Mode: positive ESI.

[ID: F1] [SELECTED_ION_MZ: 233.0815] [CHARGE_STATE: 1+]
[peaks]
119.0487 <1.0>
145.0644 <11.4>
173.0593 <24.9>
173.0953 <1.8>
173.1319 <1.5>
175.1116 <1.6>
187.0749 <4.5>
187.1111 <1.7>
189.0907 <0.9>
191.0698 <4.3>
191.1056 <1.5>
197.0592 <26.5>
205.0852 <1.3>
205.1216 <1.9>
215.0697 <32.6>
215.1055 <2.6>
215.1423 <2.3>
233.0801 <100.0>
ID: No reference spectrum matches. Formula: undetermined. Precursor loses H2O to 215.0697, 2 H2O to 197.0592, CH2O2 to 187.0749, C2H4O2 to 173.0593. Retention 342 s.

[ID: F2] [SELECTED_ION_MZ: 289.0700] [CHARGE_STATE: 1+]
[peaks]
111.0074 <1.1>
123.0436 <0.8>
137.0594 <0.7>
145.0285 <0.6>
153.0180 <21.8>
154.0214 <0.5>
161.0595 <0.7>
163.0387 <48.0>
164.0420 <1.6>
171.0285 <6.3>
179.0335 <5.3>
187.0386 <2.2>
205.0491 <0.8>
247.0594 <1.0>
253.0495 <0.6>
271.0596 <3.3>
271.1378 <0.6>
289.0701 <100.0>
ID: Likely Eriodictyol, O=C1CC(c2ccc(O)c(O)c2)Oc2cc(O)cc(O)c21 or a close isomer (C15H12O6, [M+H]+). Retention 317 s.
Peak formulas, by exact mass: 153.0180 C7H5O4+; 163.0387 C9H7O3+; 171.0285 C7H7O5+; 179.0335 C9H7O4+; 187.0386 C11H7O3+; 271.0596 C15H11O5+ (H2O lost); 289.0701 C15H13O6+ precursor
Possible structures for C15H12O6 [M+H]+ (probability): 0.47 Eriodictyol, O=C1CC(c2ccc(O)c(O)c2)Oc2cc(O)cc(O)c21; 0.22 2',3,4,4',6'-pentahydroxychalcone, O=C(C=Cc1ccc(O)c(O)c1)c1c(O)cc(O)cc1O; 0.31 not listed

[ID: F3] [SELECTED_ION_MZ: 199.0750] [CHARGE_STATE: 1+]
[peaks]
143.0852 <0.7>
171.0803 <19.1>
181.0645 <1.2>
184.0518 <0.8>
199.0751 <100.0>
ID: Ion C13H11O2+, likely [M+H]+ of C13H10O2; structure open. Retention 459 s.
Peak formulas, by exact mass: 171.0803 C12H11O+ (CO lost); 181.0645 C13H9O+ (H2O lost); 199.0751 C13H11O2+ precursor
Possible structures for C13H10O2 [M+H]+ (probability): 0.12 2-methyl-9bH-dibenzofuran-1-one, CC1=CC=C2Oc3ccccc3C2C1=O; 0.04 6-hydroxy-1,2-dihydroacenaphthylene-5-carbaldehyde, O=Cc1ccc2c3c(ccc(O)c13)CC2; 0.84 not listed

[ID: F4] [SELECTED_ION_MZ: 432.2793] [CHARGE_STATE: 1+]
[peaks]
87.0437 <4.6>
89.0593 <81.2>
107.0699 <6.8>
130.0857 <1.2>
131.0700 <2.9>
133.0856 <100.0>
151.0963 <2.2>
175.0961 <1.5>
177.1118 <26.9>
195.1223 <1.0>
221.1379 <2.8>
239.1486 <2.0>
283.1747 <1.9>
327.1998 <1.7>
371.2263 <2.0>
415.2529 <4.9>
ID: Likely Nonaethylene glycol, OCCOCCOCCOCCOCCOCCOCCOCCOCCO (C18H38O10, [M+NH4]+). Likely class: Organooxygen compounds. Retention 205 s.
Peak formulas, by exact mass: 87.0437 C4H7O2+; 89.0593 C4H9O2+ (*CCOCCO); 107.0699 C4H11O3+ (*OCCOCCO); 133.0856 C6H13O3+ (*CCOCCOCCO); 177.1118 C8H17O4+ (*CCOCCOCCOCCO); 415.2529 C18H39O10+ (NH3 lost)
Possible structures for C18H38O10 [M+NH4]+ (probability): 0.88 Nonaethylene glycol, OCCOCCOCCOCCOCCOCCOCCOCCOCCO; 0.12 not listed

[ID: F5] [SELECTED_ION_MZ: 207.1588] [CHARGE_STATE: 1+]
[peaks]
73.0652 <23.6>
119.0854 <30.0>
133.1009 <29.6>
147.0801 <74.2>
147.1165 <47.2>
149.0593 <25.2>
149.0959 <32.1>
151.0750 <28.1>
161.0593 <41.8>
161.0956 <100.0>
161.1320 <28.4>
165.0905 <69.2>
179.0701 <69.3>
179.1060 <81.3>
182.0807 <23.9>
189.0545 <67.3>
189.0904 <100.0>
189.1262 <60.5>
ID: Ion formula C10H23O4+; adduct and structure open. This scan alone may not settle the call. Retention 252 s.

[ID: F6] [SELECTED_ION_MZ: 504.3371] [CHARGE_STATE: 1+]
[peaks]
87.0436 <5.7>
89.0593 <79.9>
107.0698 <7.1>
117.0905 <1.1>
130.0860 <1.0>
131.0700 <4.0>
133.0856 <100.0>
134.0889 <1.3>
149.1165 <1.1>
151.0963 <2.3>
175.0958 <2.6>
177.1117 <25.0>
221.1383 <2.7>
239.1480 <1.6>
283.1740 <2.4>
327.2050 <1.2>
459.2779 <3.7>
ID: [M+NH4]+ of C22H46O11; best candidate, uncertain: CCOCCOCCOCCOCCOCCOCCOCCOCCOCCOCCO. Likely class: Organooxygen compounds. Retention 219 s.
Peak formulas, by exact mass: 87.0436 C4H7O2+; 89.0593 C4H9O2+; 107.0698 C4H11O3+; 133.0856 C6H13O3+; 177.1117 C8H17O4+
Possible structures for C22H46O11 [M+NH4]+ (probability): 0.64 CCOCCOCCOCCOCCOCCOCCOCCOCCOCCOCCO; 0.03 OCCOCCOCCOCCOCCCCOCCOCCOCCOCCOCCO; 0.33 not listed

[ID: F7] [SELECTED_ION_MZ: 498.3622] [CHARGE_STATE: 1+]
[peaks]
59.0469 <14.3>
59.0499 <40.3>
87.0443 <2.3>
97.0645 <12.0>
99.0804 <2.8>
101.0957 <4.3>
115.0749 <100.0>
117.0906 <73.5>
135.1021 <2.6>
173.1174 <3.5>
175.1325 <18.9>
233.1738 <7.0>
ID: Ion C24H52NO9+, likely [M+NH4]+ of C24H48O9; structure open. Likely class: Organooxygen compounds. Retention 445 s.
Peak formulas, by exact mass: 59.0499 C3H7O+; 97.0645 C6H9O+; 101.0957 C6H13O+; 115.0749 C6H11O2+; 117.0906 C6H13O2+; 175.1325 C9H19O3+; 233.1738 C12H25O4+

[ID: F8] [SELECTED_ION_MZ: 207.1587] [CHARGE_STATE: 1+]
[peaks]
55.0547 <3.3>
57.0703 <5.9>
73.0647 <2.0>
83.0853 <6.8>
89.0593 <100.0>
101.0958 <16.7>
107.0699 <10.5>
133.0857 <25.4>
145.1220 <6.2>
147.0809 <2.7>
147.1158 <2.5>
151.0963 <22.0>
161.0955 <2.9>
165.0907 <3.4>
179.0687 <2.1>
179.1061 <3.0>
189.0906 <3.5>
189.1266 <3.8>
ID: [M+H]+ of C10H22O4; best candidate, uncertain: Triethylene glycol monobutyl ether, CCCCOCCOCCOCCO. Likely class: Organooxygen compounds. Retention 288 s.
Peak formulas, by exact mass: 57.0703 C4H9+; 83.0853 C6H11+; 89.0593 C4H9O2+; 101.0958 C6H13O+; 107.0699 C4H11O3+; 133.0857 C6H13O3+ (C4H10O lost); 145.1220 C8H17O2+ (C2H6O2 lost); 151.0963 C6H15O4+ (C4H8 lost)
Possible structures for C10H22O4 [M+H]+ (probability): 0.64 Triethylene glycol monobutyl ether, CCCCOCCOCCOCCO; 0.36 not listed

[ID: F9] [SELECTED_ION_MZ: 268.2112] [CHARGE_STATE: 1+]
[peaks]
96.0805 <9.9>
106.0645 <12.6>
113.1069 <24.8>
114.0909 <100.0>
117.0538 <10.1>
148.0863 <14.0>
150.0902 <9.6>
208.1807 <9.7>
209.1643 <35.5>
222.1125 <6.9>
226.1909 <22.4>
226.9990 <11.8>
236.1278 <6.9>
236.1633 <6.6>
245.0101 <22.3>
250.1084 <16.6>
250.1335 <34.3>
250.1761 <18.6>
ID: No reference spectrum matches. Formula: undetermined. Fragments with one fitting formula: 113.1069 C6H13N2+. Retention 209 s.

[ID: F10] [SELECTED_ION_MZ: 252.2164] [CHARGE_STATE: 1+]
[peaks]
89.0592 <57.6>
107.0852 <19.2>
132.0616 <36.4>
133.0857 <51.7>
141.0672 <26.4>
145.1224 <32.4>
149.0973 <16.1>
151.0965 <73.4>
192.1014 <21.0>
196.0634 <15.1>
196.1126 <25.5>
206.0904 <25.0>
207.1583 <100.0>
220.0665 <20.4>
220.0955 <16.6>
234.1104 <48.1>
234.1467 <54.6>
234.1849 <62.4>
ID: Ion C12H30NO4+, likely [M+NH4]+ of C12H26O4; structure open. Retention 288 s.

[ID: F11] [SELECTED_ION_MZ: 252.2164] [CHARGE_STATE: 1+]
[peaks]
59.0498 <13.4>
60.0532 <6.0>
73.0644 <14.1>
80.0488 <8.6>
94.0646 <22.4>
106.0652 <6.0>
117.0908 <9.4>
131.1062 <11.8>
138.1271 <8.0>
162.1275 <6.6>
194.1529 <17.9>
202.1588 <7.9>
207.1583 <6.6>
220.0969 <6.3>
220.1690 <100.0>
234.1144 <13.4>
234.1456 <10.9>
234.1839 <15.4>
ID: Ion formula probably C12H30NO4+. This scan alone may not settle the call. Retention 247 s.

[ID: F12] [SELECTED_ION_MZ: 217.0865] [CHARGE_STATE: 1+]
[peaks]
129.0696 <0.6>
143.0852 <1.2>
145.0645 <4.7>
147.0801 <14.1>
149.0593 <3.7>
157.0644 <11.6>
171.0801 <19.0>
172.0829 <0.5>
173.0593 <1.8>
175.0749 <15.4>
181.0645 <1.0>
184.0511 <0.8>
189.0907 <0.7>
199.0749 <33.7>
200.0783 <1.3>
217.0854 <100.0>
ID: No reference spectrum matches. Formula: undetermined. Precursor loses H2O to 199.0749, C2H2O to 175.0749, CH2O2 to 171.0801, C2H4O2 to 157.0644. Retention 373 s.

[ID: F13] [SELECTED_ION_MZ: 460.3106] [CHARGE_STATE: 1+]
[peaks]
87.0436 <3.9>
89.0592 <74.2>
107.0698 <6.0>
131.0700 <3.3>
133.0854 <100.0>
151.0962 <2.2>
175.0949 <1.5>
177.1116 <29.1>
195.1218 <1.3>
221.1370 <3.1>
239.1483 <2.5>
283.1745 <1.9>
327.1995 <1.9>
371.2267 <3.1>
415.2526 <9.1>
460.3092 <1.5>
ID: [M+NH4]+ of C20H42O10; best candidate, uncertain: PEG-10EO, CCOCCOCCOCCOCCOCCOCCOCCOCCOCCO. Likely class: Organooxygen compounds. Retention 204 s.
Peak formulas, by exact mass: 89.0592 C4H9O2+; 107.0698 C4H11O3+; 133.0854 C6H13O3+; 177.1116 C8H17O4+; 415.2526 C18H39O10+ (C2H7N lost); 460.3092 C20H46NO10+ precursor
Possible structures for C20H42O10 [M+NH4]+ (probability): 0.54 PEG-10EO, CCOCCOCCOCCOCCOCCOCCOCCOCCOCCO; 0.46 not listed

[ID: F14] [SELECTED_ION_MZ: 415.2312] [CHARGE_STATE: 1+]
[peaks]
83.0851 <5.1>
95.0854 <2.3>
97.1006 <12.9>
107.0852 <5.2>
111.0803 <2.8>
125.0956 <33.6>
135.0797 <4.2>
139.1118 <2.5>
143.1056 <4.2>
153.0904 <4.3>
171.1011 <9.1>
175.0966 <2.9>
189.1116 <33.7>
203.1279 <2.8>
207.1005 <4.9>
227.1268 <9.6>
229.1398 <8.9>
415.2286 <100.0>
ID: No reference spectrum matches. Candidate ion formulas, none certain: C21H35O8+ 0.72. If right, neutral C21H34O8, [M+H]+. If C21H35O8+: fragment formulas: 227.1268 C12H19O4+, 207.1005 C12H15O3+, 203.1279 C10H19O4+, 189.1116 C9H17O4+, 175.0966 C8H15O4+, 171.1011 C9H15O3+, 153.0904 C9H13O2+, 143.1056 C8H15O2+, 139.1118 C9H15O+, 135.0797 C9H11O+, 125.0956 C8H13O+, 111.0803 C7H11O+, 107.0852 C8H11+, 97.1006 C7H13+, 95.0854 C7H11+, 83.0851 C6H11+. Retention 410 s.

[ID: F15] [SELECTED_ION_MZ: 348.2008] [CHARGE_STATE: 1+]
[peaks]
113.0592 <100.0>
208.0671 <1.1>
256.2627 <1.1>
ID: Ion formula probably C16H30NO7+. Retention 458 s.
Peak formulas, by exact mass: 113.0592 C6H9O2+

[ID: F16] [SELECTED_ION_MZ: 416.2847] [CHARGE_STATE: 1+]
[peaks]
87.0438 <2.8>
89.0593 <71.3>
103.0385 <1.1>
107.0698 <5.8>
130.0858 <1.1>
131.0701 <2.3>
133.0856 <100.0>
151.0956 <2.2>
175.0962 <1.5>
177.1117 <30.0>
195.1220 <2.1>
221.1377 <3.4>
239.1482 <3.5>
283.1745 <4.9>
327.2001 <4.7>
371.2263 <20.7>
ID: Ion C18H42NO9+, likely [M+NH4]+ of C18H38O9; structure open. Likely class: Organooxygen compounds. Retention 188 s.
Peak formulas, by exact mass: 89.0593 C4H9O2+; 107.0698 C4H11O3+; 133.0856 C6H13O3+; 177.1117 C8H17O4+; 283.1745 C12H27O7+; 327.2001 C14H31O8+ (C4H11NO lost); 371.2263 C16H35O9+ (C2H7N lost)
Possible structures for C18H38O9 [M+NH4]+ (probability): 0.41 3,6,9,12,15,18,21,24-octaoxahexacosan-1-ol, CCOCCOCCOCCOCCOCCOCCOCCOCCO; 0.59 not listed

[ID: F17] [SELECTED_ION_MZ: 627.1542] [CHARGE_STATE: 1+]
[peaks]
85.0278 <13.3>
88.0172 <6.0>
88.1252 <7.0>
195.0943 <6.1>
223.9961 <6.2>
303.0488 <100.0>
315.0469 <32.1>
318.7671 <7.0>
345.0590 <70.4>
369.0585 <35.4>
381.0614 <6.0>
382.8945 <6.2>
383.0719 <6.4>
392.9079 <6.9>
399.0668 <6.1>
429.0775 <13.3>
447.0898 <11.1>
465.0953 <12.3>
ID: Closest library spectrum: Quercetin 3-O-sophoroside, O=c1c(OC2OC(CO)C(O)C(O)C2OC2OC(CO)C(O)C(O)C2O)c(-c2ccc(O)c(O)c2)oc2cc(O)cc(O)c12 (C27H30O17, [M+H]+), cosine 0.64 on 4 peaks; too weak to name it. Formula: undetermined. Precursor loses C6H12O6 to 447.0898, C12H20O10 to 303.0488. Fragments with one fitting formula: 85.0278 C4H5O2+. Retention 211 s.

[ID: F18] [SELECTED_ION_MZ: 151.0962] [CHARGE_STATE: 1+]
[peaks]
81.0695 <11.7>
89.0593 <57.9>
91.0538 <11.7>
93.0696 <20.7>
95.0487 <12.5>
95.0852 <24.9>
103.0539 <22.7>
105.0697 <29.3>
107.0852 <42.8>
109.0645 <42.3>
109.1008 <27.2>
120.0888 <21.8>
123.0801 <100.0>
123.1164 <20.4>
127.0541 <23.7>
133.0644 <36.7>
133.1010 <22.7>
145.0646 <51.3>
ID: Ion formula C6H15O4+; adduct and structure open. Possibly formed in the source. Retention 288 s.

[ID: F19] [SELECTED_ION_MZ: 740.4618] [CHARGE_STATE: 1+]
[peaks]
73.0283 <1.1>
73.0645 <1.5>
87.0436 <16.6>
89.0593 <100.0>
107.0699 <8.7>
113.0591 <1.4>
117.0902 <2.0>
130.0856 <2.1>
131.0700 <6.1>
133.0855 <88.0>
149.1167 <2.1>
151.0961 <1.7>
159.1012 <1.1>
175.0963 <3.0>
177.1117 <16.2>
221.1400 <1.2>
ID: Likely HO-PEG16-OH, OCCOCCOCCOCCOCCOCCOCCOCCOCCOCCOCCOCCOCCOCCOCCOCCO (C32H66O17, [M+NH4]+). Retention 272 s.
Peak formulas, by exact mass: 87.0436 C4H7O2+; 89.0593 C4H9O2+ (*CCOCCO); 107.0699 C4H11O3+ (*OCCOCCO); 131.0700 C6H11O3+; 133.0855 C6H13O3+ (*CCOCCOCCO); 177.1117 C8H17O4+ (*CCOCCOCCOCCO)
Possible structures for C32H66O17 [M+NH4]+ (probability): 0.84 HO-PEG16-OH, OCCOCCOCCOCCOCCOCCOCCOCCOCCOCCOCCOCCOCCOCCOCCOCCO; 0.16 not listed

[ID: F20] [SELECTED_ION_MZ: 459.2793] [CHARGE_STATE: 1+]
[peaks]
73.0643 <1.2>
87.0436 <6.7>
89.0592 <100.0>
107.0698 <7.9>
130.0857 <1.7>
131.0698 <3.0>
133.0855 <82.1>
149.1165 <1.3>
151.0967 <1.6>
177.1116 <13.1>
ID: Likely decaethylene glycol, OCCOCCOCCOCCOCCOCCOCCOCCOCCOCCO (C20H42O11, [M+H]+). Retention 220 s.
Peak formulas, by exact mass: 87.0436 C4H7O2+; 89.0592 C4H9O2+ (*CCOCCO); 107.0698 C4H11O3+ (*OCCOCCO); 133.0855 C6H13O3+ (*CCOCCOCCO); 177.1116 C8H17O4+ (*CCOCCOCCOCCO)
Possible structures for C20H42O11 [M+H]+ (probability): 0.72 decaethylene glycol, OCCOCCOCCOCCOCCOCCOCCOCCOCCOCCO; 0.28 not listed

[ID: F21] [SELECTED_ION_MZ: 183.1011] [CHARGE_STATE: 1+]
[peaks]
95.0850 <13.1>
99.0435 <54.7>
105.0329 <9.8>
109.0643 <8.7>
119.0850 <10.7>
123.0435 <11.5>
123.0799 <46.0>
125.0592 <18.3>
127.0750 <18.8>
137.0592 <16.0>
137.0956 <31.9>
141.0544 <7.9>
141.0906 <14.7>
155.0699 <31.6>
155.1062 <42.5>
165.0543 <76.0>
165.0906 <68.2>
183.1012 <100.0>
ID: Ion formula C10H15O3+; adduct and structure open. Retention 165 s.
Peak formulas, by exact mass: 95.0850 C7H11+ (C3H4O3 lost); 99.0435 C5H7O2+ (C5H8O lost); 105.0329 C7H5O+ (C3H10O2 lost); 109.0643 C7H9O+ (C3H6O2 lost); 119.0850 C9H11+ (CH2O2 + H2O lost); 123.0435 C7H7O2+ (C3H8O lost); 123.0799 C8H11O+ (C2H4O2 lost); 125.0592 C7H9O2+ (C3H6O lost); 127.0750 C7H11O2+ (C3H4O lost); 137.0592 C8H9O2+ (C2H6O lost); 137.0956 C9H13O+ (CH2O2 lost); 141.0544 C7H9O3+ (C3H6 lost); 141.0906 C8H13O2+ (C2H2O lost); 155.0699 C8H11O3+ (C2H4 lost); 155.1062 C9H15O2+ (CO lost); 165.0906 C10H13O2+ (H2O lost); 183.1012 C10H15O3+ precursor

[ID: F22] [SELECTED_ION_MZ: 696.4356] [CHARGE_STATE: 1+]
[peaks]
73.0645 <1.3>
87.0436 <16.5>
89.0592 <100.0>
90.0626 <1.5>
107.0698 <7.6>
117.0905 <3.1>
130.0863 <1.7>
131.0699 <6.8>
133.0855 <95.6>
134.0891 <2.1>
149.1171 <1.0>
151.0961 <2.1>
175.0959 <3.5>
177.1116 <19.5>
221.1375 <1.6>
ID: Likely HO-PEG15-OH, OCCOCCOCCOCCOCCOCCOCCOCCOCCOCCOCCOCCOCCOCCOCCO (C30H62O16, [M+NH4]+). Likely class: Organooxygen compounds. Retention 265 s.
Peak formulas, by exact mass: 87.0436 C4H7O2+; 89.0592 C4H9O2+ (*CCOCCO); 107.0698 C4H11O3+ (*OCCOCCO); 131.0699 C6H11O3+; 133.0855 C6H13O3+ (*CCOCCOCCO); 177.1116 C8H17O4+ (*CCOCCOCCOCCO)
Possible structures for C30H62O16 [M+NH4]+ (probability): 0.89 HO-PEG15-OH, OCCOCCOCCOCCOCCOCCOCCOCCOCCOCCOCCOCCOCCOCCOCCO; 0.11 not listed

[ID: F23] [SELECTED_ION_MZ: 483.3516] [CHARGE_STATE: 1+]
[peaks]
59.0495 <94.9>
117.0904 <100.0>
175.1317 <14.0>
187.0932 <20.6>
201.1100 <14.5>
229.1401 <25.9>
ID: [M+H]+ of C24H50O9; best candidate, uncertain: PPG (8), CC(O)COC(C)COC(C)COC(C)COC(C)COC(C)COC(C)COC(C)CO. Likely class: Organooxygen compounds. Retention 428 s.
Peak formulas, by exact mass: 59.0495 C3H7O+; 117.0904 C6H13O2+; 175.1317 C9H19O3+
Possible structures for C24H50O9 [M+H]+ (probability): 0.59 PPG (8), CC(O)COC(C)COC(C)COC(C)COC(C)COC(C)COC(C)COC(C)CO; 0.03 CC(O)COC(C)COC(C)COC(C)COCC(C)OCC(C)OCC(C)OCC(C)O; 0.38 not listed

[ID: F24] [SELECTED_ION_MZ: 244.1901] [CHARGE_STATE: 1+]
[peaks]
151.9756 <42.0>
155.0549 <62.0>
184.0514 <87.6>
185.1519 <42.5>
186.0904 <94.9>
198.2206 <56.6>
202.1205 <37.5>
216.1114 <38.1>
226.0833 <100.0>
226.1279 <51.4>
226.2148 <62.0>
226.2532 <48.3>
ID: Ion formula C13H26NO3+; adduct and structure open. This scan alone may not settle the call. Retention 385 s.

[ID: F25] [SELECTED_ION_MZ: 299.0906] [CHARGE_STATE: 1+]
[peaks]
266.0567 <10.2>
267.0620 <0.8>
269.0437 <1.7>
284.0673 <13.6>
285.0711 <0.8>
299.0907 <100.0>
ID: Likely 5-hydroxy-6,7-dimethoxyflavone, COc1cc2oc(-c3ccccc3)cc(=O)c2c(O)c1OC or a close isomer (C17H14O5, [M+H]+). Retention 404 s.
Peak formulas, by exact mass: 266.0567 C16H10O4+•; 269.0437 C15H9O5+ (C2H6 lost); 284.0673 C16H12O5+•; 299.0907 C17H15O5+ precursor
Possible structures for C17H14O5 [M+H]+ (probability): 0.27 5-hydroxy-6,7-dimethoxyflavone, COc1cc2oc(-c3ccccc3)cc(=O)c2c(O)c1OC; 0.73 not listed

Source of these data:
Source given for the study: environmental samples
Acquired on: LTQ Orbitrap Elite
Study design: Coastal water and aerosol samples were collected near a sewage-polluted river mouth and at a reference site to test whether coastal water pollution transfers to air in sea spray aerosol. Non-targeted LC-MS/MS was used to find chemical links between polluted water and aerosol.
Material: sea spray aerosol on filter
Title: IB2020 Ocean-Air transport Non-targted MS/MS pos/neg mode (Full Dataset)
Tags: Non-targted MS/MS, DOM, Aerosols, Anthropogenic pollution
